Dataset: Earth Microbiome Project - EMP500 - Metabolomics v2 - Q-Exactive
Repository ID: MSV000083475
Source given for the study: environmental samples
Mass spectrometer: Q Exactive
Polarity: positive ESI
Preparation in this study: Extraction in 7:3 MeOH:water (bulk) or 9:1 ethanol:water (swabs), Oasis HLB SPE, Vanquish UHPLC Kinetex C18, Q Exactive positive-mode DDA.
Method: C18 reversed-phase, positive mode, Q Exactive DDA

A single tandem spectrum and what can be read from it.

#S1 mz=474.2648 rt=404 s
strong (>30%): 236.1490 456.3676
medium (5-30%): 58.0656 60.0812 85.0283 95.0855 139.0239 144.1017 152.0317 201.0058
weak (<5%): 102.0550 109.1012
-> Tentative composition C25H41NNaO4S+. This scan alone may not settle the call.
